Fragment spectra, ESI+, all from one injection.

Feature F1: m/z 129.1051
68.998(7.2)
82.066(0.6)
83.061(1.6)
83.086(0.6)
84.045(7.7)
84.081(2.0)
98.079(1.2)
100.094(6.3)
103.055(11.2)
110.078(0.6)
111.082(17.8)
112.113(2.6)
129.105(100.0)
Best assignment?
Fragments with one fitting formula: 84.045 C4H6NO+. Commonly read as 84.045 (glutamate or glutamine fragment), though other structures fit. No formula scored well. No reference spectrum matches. Retention 4.0 min.

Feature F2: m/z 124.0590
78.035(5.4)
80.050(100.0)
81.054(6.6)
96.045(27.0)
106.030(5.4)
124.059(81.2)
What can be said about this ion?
No formula scored well. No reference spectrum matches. Retention 3.3 min.

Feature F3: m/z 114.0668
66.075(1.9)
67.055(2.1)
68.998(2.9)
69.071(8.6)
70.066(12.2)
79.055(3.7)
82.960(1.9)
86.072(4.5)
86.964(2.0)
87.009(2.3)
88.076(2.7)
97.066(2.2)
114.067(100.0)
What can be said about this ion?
Neutral losses: CO to 86.072. Likely formula C4H7N3O ([M+H]+, ion C4H8N3O+). Retention 3.6 min.

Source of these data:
Species: Homo sapiens
MS platform: Q Exactive
Study design: Human cell lines (HCT116, HEK293, MCF7, HepG2) were treated with the short-chain fatty acids acetate, propionate or butyrate, against untreated controls, to study effects on histone acetylation and SCFA metabolism. Metabolomics with 13C-labelled SCFAs and siRNA knockdowns of ACLY, ACSS2 and PCC were also run.
Material: cultured cells
Study: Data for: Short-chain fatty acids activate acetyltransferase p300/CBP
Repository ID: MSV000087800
